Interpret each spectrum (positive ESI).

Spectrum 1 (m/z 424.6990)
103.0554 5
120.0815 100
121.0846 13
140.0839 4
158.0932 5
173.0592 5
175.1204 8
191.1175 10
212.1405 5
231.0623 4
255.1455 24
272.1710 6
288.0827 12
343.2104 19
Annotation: By mass alone: 120.0815 C8H10N+, 103.0554 C8H7+. Commonly read as 120.0815 (phenylalanine immonium), though other structures fit. It comes off at 189 s.

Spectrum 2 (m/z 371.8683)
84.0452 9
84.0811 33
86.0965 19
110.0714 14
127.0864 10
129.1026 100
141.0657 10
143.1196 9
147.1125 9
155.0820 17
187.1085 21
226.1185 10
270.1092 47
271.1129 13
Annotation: By mass alone: 110.0714 C5H8N3+, 86.0965 C5H12N+, 84.0811 C5H10N+, 84.0452 C4H6NO+. Commonly read as 86.0965 (leucine or isoleucine immonium), 84.0811 (lysine or pipecolate immonium), though other structures fit. It comes off at 191 s.

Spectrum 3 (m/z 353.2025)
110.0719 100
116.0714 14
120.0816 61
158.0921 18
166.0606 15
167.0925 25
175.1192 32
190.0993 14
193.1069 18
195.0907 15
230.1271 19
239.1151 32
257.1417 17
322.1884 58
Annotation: By mass alone: 120.0816 C8H10N+, 116.0714 C5H10NO2+, 110.0719 C5H8N3+. Commonly read as 120.0816 (phenylalanine immonium), 110.0719 (histidine immonium), though other structures fit. It comes off at 193 s.

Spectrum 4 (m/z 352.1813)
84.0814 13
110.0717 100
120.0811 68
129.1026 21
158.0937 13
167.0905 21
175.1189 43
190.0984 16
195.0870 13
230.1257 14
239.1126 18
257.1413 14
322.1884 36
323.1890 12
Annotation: By mass alone: 120.0811 C8H10N+, 110.0717 C5H8N3+, 84.0814 C5H10N+. Commonly read as 120.0811 (phenylalanine immonium), 110.0717 (histidine immonium), though other structures fit. It comes off at 195 s.

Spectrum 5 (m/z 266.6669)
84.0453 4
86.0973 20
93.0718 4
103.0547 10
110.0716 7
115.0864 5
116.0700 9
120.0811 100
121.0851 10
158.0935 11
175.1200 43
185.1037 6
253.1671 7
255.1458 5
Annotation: No annotation. It comes off at 199 s.

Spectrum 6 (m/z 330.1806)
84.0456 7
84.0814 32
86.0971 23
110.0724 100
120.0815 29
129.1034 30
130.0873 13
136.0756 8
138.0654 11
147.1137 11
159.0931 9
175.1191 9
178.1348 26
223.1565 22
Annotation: By mass alone: 147.1137 C6H15N2O2+, 130.0873 C6H12NO2+, 129.1034 C6H13N2O+, 120.0815 C8H10N+, 86.0971 C5H12N+, 84.0814 C5H10N+, 84.0456 C4H6NO+. Commonly read as 120.0815 (phenylalanine immonium), 86.0971 (leucine or isoleucine immonium), 84.0814 (lysine or pipecolate immonium), though other structures fit. It comes off at 200 s.

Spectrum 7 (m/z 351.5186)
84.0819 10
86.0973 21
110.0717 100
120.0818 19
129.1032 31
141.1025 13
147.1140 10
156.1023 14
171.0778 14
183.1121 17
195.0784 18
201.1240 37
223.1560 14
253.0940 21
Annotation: By mass alone: 129.1032 C6H13N2O+, 120.0818 C8H10N+, 110.0717 C5H8N3+, 86.0973 C5H12N+, 84.0819 C5H10N+. Commonly read as 120.0818 (phenylalanine immonium), 110.0717 (histidine immonium), 86.0973 (leucine or isoleucine immonium), though other structures fit. It comes off at 205 s.

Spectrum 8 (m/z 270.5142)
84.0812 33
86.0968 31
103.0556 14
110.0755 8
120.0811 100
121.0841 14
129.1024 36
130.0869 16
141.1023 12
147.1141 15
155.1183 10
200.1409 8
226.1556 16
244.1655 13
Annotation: Not annotated. It comes off at 209 s.

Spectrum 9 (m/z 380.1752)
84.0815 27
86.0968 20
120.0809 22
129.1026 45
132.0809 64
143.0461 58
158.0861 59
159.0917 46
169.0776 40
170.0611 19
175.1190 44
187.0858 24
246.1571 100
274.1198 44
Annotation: By mass alone: 159.0917 C10H11N2+, 143.0461 C5H7N2O3+, 132.0809 C9H10N+, 120.0809 C8H10N+, 86.0968 C5H12N+, 84.0815 C5H10N+. Commonly read as 159.0917 (tryptophan immonium), 120.0809 (phenylalanine immonium), 86.0968 (leucine or isoleucine immonium), though other structures fit. It comes off at 210 s.

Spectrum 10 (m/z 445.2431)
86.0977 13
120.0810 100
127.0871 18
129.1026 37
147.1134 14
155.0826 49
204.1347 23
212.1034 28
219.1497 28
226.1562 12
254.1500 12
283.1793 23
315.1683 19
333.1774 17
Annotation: By mass alone: 147.1134 C6H15N2O2+, 120.0810 C8H10N+. Commonly read as 120.0810 (phenylalanine immonium), though other structures fit. It comes off at 211 s.

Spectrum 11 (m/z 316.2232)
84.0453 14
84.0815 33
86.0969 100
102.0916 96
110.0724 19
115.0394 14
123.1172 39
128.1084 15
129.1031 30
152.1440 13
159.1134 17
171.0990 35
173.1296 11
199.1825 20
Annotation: C15H30N3O4+; most likely C15H29N3O4 as [M+H]+. No structure assigned. A better scan would help confirm this. (p = 0.88). It comes off at 213 s.
Peak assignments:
- 199.1825 C11H23N2O+
- 173.1296 C8H17N2O2+
- 159.1134 C7H15N2O2+
- 152.1440 C10H18N+
- 129.1031 C6H13N2O+
- 128.1084 C7H14NO+
- 123.1172 C9H15+
- 115.0394 C5H7O3+
- 110.0724 C5H8N3+
- 102.0916 C5H12NO+
- 86.0969 C5H12N+
- 84.0815 C5H10N+
- 84.0453 C4H6NO+
Possible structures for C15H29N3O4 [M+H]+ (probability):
- Leu-Ala-Leu, CC(C)CC(N)C(=O)NC(C)C(=O)NC(CC(C)C)C(=O)O, p=11%
- other, p=89%

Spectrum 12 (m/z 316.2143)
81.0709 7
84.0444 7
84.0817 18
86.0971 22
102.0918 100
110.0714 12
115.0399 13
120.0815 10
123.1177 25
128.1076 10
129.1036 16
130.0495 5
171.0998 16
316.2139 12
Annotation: Ion formula probably C16H30NO5+. (p = 0.60). It comes off at 214 s.
Peak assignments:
- 316.2139 C16H30NO5+ precursor
- 128.1076 C7H14NO+
- 123.1177 C9H15+
- 120.0815 C8H10N+
- 115.0399 C5H7O3+
- 102.0918 C5H12NO+
- 86.0971 C5H12N+
- 84.0817 C5H10N+
- 84.0444 C4H6NO+
- 81.0709 C6H9+
Possible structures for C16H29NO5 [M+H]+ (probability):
- COC(=O)CCC(=O)OCCN1C(C)(C)CC(O)CC1(C)C, p=24%
- other, p=76%

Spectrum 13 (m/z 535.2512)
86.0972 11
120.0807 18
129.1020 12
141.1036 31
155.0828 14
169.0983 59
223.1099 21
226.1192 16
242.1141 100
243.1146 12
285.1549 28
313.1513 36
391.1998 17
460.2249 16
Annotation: Ion formula probably C24H35N6O8+. This spectrum alone may not be enough to confirm it. (p = 0.61). It comes off at 214 s.
Peak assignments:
- 391.1998 C19H27N4O5+
- 313.1513 C13H21N4O5+
- 285.1549 C11H25O8+
- 242.1141 C10H16N3O4+
- 226.1192 C10H16N3O3+
- 223.1099 C11H15N2O3+
- 169.0983 C8H13N2O2+
- 155.0828 C7H11N2O2+
- 141.1036 C7H13N2O+
- 129.1020 C6H13N2O+
- 120.0807 C8H10N+
- 86.0972 C5H12N+
Possible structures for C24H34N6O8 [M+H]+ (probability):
- CC(NC(=O)CNC(=O)C1CC(O)CN1C(=O)C(N)Cc1ccccc1)C(=O)NC(C)C(=O)NCC(=O)O (in silico), p=11%
- other, p=89%

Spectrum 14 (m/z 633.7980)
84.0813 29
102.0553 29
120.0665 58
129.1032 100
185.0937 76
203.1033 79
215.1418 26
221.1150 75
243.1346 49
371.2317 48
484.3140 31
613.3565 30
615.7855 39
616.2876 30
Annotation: By mass alone: 129.1032 C6H13N2O+, 120.0665 C4H10NO3+, 102.0553 C4H8NO2+, 84.0813 C5H10N+. Commonly read as 84.0813 (lysine or pipecolate immonium), though other structures fit. It comes off at 216 s.

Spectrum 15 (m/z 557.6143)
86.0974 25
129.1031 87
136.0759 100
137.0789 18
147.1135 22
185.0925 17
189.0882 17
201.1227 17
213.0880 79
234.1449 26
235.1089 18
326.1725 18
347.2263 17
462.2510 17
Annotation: By mass alone: 147.1135 C6H15N2O2+, 129.1031 C6H13N2O+, 86.0974 C5H12N+. Commonly read as 86.0974 (leucine or isoleucine immonium), though other structures fit. It comes off at 216 s.

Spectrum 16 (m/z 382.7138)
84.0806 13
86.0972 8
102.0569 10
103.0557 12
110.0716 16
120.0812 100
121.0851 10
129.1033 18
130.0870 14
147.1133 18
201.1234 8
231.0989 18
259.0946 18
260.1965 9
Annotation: By mass alone: 147.1133 C6H15N2O2+, 130.0870 C6H12NO2+, 129.1033 C6H13N2O+, 120.0812 C8H10N+, 110.0716 C5H8N3+, 86.0972 C5H12N+, 84.0806 C5H10N+. Commonly read as 120.0812 (phenylalanine immonium), 110.0716 (histidine immonium), though other structures fit. It comes off at 218 s.

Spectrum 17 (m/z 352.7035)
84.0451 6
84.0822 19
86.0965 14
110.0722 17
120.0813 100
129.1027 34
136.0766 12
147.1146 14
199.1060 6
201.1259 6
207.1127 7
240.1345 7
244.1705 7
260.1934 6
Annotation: By mass alone: 136.0766 C8H10NO+, 120.0813 C8H10N+, 86.0965 C5H12N+, 84.0451 C4H6NO+. Commonly read as 120.0813 (phenylalanine immonium), though other structures fit. It comes off at 219 s.

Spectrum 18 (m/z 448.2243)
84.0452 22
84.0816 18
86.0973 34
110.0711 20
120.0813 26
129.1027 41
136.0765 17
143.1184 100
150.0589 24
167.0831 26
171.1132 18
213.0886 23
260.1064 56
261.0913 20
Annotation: By mass alone: 136.0765 C8H10NO+, 120.0813 C8H10N+, 110.0711 C5H8N3+, 86.0973 C5H12N+, 84.0816 C5H10N+, 84.0452 C4H6NO+. Commonly read as 136.0765 (tyrosine immonium), 120.0813 (phenylalanine immonium), 110.0711 (histidine immonium), though other structures fit. It comes off at 221 s.

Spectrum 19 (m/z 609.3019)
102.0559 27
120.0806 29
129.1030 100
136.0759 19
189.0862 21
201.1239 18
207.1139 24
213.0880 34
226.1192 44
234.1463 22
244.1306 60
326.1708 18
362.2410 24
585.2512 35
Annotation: By mass alone: 129.1030 C6H13N2O+, 120.0806 C8H10N+, 102.0559 C4H8NO2+. Commonly read as 120.0806 (phenylalanine immonium), though other structures fit. It comes off at 223 s.

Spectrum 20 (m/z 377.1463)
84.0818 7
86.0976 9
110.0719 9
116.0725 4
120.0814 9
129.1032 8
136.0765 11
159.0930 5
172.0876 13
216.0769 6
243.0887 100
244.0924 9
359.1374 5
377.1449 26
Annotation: Likely Riboflavin, Cc1cc2nc3c(=O)[nH]c(=O)nc-3n(CC(O)C(O)C(O)CO)c2cc1C (C17H20N4O6, [M+H]+). Class: Pteridines and derivatives. (p = 0.88). It comes off at 224 s.
Peak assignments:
- 377.1449 C17H21N4O6+ precursor
- 359.1374 C17H19N4O5+ (loss of H2O)
- 216.0769 C11H10N3O2+
- 172.0876 C10H10N3+
- 159.0930 C10H11N2+
- 136.0765 C8H10NO+
- 129.1032 C6H13N2O+
- 120.0814 C8H10N+
- 110.0719 C5H8N3+
- 86.0976 C5H12N+
- 84.0818 C5H10N+
Possible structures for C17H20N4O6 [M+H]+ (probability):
- Riboflavin, Cc1cc2nc3c(=O)[nH]c(=O)nc-3n(CC(O)C(O)C(O)CO)c2cc1C, p=88%
- other, p=12%

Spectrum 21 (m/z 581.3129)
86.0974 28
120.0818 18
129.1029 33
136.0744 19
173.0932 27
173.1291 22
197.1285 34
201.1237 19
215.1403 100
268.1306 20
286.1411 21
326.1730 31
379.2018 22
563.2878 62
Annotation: By mass alone: 129.1029 C6H13N2O+, 120.0818 C8H10N+, 86.0974 C5H12N+. Commonly read as 120.0818 (phenylalanine immonium), 86.0974 (leucine or isoleucine immonium), though other structures fit. It comes off at 226 s.

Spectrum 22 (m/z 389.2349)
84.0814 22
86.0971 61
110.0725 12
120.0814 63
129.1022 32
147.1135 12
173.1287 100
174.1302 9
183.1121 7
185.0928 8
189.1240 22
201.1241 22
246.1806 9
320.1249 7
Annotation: By mass alone: 147.1135 C6H15N2O2+, 120.0814 C8H10N+, 86.0971 C5H12N+, 84.0814 C5H10N+. Commonly read as 120.0814 (phenylalanine immonium), 86.0971 (leucine or isoleucine immonium), 84.0814 (lysine or pipecolate immonium), though other structures fit. It comes off at 226 s.

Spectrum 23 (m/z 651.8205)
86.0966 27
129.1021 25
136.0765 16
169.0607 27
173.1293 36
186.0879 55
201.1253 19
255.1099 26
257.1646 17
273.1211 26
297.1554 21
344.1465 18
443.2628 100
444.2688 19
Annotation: By mass alone: 136.0765 C8H10NO+, 86.0966 C5H12N+. Commonly read as 136.0765 (tyrosine immonium), 86.0966 (leucine or isoleucine immonium), though other structures fit. It comes off at 226 s.

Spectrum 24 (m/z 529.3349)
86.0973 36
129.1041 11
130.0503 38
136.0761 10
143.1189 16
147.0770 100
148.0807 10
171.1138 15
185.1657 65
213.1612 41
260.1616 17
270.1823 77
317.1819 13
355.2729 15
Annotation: C24H45N6O7+; most likely C24H44N6O7 as [M+H]+. No structure assigned. Class: Polypeptides. (p = 0.88). It comes off at 227 s.
Peak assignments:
- 355.2729 C18H35N4O3+
- 317.1819 C13H25N4O5+
- 270.1823 C13H24N3O3+
- 260.1616 C11H22N3O4+
- 213.1612 C11H21N2O2+
- 185.1657 C10H21N2O+
- 171.1138 C8H15N2O2+
- 147.0770 C5H11N2O3+
- 143.1189 C7H15N2O+
- 136.0761 C8H10NO+
- 130.0503 C5H8NO3+
- 86.0973 C5H12N+

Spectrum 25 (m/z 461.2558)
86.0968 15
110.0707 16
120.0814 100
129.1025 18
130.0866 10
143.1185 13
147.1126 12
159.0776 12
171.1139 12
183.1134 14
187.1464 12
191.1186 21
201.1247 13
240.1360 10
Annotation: By mass alone: 171.1139 C8H15N2O2+, 120.0814 C8H10N+, 86.0968 C5H12N+. Commonly read as 120.0814 (phenylalanine immonium), 86.0968 (leucine or isoleucine immonium), though other structures fit. It comes off at 227 s.

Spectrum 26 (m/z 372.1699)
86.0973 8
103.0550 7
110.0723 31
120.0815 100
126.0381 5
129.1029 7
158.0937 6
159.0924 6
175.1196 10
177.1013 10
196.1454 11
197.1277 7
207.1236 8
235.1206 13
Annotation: By mass alone: 159.0924 C10H11N2+, 129.1029 C6H13N2O+, 120.0815 C8H10N+, 103.0550 C8H7+, 86.0973 C5H12N+. Commonly read as 120.0815 (phenylalanine immonium), though other structures fit. It comes off at 229 s.

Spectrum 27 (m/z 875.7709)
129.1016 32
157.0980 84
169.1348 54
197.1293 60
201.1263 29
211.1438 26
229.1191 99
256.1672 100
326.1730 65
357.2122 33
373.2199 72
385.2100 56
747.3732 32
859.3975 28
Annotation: By mass alone: 169.1348 C9H17N2O+, 157.0980 C7H13N2O2+. It comes off at 229 s.

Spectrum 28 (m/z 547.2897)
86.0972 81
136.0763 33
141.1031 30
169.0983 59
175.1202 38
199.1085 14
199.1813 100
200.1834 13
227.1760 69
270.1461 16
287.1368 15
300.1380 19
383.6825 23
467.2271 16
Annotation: By mass alone: 141.1031 C7H13N2O+, 86.0972 C5H12N+. Commonly read as 86.0972 (leucine or isoleucine immonium), though other structures fit. It comes off at 230 s.

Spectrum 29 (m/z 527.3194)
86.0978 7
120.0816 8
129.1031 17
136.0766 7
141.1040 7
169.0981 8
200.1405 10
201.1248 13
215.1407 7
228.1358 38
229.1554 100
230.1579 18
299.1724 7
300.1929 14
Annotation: C24H43N6O7+; most likely C24H42N6O7 as [M+H]+. No structure assigned. (p = 0.81). It comes off at 231 s.
Peak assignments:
- 300.1929 C14H26N3O4+
- 299.1724 C13H23N4O4+
- 229.1554 C11H21N2O3+
- 228.1358 C10H18N3O3+
- 215.1407 C10H19N2O3+
- 201.1248 C9H17N2O3+
- 200.1405 C9H18N3O2+
- 169.0981 C8H13N2O2+
- 136.0766 C8H10NO+
- 129.1031 C6H13N2O+
- 120.0816 C8H10N+
- 86.0978 C5H12N+

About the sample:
Source: Kyphosus
Mass spectrometer: maXis
Extract: 50% MeOH/H2O
Material: gut digesta
Gut section: pyloric caeca
Method: polar C18, ESI positive, DDA, maXis HD
Title: Fishgut Samples from Kona June 2019
